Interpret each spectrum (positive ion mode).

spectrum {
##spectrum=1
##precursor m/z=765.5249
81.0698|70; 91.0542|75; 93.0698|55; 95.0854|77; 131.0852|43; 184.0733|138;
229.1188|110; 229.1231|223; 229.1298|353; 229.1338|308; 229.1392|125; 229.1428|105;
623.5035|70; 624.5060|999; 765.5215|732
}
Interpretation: Best ion formula, uncertain: C43H75NO8P+. What was isolated is the M+1 isotope of that ion. Collision energy 30.

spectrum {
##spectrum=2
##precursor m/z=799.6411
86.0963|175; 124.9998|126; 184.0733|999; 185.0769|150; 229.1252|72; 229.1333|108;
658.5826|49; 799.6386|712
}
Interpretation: [M+H]+ of PC O-38:3, C46H88NO7P. What was isolated is the M+1 isotope of that ion. Collision energy 30.

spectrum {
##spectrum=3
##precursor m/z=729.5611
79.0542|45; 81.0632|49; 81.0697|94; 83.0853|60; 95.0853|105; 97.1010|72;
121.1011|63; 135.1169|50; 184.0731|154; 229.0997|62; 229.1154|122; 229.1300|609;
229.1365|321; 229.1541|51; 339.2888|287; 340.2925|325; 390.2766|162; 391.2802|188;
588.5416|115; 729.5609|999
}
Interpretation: The ion is C41H79NO7P+. Class: Glycerophospholipids. What was isolated is the M+1 isotope of that ion. Collision energy 30.

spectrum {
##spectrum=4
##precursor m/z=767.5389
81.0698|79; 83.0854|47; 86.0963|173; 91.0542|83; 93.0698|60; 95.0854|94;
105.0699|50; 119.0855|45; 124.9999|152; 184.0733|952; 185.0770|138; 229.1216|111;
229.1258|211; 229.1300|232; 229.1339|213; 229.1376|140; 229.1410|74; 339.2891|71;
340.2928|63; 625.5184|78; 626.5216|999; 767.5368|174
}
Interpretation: Best ion formula, uncertain: C43H77NO8P+. What was isolated is the M+1 isotope of that ion. Collision energy 30.

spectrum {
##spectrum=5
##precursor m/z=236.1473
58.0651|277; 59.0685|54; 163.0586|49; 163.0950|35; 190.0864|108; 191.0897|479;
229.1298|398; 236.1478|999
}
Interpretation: The ion is C13H19N2O2+. What was isolated is the M+1 isotope of that ion. Collision energy 30.

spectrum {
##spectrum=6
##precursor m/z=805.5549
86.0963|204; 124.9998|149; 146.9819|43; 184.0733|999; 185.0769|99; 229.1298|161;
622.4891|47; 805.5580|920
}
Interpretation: Probably PC 38:7, C46H78NO8P, as [M+H]+. What was isolated is the M+1 isotope of that ion. Collision energy 30.

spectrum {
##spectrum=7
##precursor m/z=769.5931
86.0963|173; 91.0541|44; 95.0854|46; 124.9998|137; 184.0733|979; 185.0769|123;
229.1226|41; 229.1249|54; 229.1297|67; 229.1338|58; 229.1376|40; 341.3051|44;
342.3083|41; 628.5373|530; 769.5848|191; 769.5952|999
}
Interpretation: Probably PC O-36:4, C44H82NO7P, as [M+H]+. What was isolated is the M+1 isotope of that ion. Collision energy 30.

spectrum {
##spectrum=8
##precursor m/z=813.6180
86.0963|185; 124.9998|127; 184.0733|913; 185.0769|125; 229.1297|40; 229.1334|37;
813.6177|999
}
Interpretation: [M+H]+ of PC 38:3, C46H86NO8P. What was isolated is the M+1 isotope of that ion. Collision energy 30.
